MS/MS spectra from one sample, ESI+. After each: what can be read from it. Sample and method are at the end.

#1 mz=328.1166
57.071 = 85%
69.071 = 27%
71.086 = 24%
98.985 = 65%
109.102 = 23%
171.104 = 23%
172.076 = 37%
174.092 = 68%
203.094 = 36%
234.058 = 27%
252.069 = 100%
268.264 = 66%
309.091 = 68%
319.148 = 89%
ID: Low-mass fragments fit 109.102 C8H13+, 71.086 C5H11+, 69.071 C5H9+, 57.071 C4H9+. Observed at 32.4 min.

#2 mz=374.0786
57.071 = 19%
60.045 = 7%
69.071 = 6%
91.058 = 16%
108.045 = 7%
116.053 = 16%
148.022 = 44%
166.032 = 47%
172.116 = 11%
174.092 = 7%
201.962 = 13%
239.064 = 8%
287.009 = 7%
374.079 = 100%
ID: Ranked ion formulas (unconfirmed): C15H15F3N3O3S+ 0.86. Top candidate: [M+H]+ of C15H14F3N3O3S. Assuming C15H15F3N3O3S+: main product ions: 239.064 C11H9F2N2O2+, 116.053 C5H10NS+, 108.045 C6H6NO+, 91.058 C4H11S+, 69.071 C5H9+, 60.045 C2H6NO+, 57.071 C4H9+. Observed at 32.4 min.

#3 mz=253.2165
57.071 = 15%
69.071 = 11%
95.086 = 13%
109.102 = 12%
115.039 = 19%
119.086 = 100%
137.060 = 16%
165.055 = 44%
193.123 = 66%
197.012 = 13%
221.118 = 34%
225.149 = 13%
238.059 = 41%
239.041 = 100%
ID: Ion formula probably C16H29O2+. Much of the strong signal is not assigned to this ion. Observed at 32.4 min.

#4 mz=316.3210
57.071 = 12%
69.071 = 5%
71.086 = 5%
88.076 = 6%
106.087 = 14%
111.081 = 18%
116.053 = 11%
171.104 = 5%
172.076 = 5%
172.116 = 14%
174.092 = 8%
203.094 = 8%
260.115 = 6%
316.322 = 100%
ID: Low-mass fragments fit 111.081 C7H11O+, 106.087 C4H12NO2+, 88.076 C4H10NO+, 71.086 C5H11+, 69.071 C5H9+, 57.071 C4H9+. Observed at 32.4 min.

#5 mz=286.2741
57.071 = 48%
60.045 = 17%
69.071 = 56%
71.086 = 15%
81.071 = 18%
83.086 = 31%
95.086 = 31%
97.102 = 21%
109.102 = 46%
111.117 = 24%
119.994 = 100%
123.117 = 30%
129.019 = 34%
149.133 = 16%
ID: C17H36NO2+; most likely C17H32O2 as [M+NH4]+. No structure assigned. Observed at 32.4 min.
Fragment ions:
- 149.133: C11H17+
- 123.117: C9H15+
- 111.117: C8H15+
- 109.102: C8H13+
- 97.102: C7H13+
- 95.086: C7H11+
- 83.086: C6H11+
- 81.071: C6H9+
- 71.086: C5H11+
- 69.071: C5H9+
- 57.071: C4H9+

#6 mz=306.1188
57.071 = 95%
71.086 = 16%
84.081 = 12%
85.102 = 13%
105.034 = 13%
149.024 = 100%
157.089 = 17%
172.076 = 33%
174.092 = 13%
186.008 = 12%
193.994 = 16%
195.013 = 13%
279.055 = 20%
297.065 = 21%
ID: Ranked ion formulas (unconfirmed): C12H20NO8+ 0.81. Assuming C12H20NO8+: assigned ions: 193.994 C4H4NO8+, 172.076 C11H10NO+, 149.024 C8H5O3+, 105.034 C7H5O+, 85.102 C6H13+, 71.086 C5H11+, 57.071 C4H9+. Observed at 32.4 min.

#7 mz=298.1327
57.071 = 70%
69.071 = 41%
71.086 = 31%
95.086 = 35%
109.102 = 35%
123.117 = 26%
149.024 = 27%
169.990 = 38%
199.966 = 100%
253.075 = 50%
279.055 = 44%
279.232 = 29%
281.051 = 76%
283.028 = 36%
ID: Neutral losses: C2H7N to 253.075. Low-mass fragments fit 123.117 C9H15+, 109.102 C8H13+, 95.086 C7H11+, 71.086 C5H11+, 69.071 C5H9+, 57.071 C4H9+. Observed at 32.4 min.

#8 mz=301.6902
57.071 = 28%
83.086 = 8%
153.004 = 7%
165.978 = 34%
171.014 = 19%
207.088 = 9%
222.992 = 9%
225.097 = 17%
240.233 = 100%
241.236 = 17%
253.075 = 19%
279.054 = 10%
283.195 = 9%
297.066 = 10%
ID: Low-mass fragments fit 83.086 C6H11+, 57.071 C4H9+. Observed at 32.4 min.

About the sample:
Source given for the study: environmental samples
Material: fracking fluid
Method: amino acid targeted analysis
Title: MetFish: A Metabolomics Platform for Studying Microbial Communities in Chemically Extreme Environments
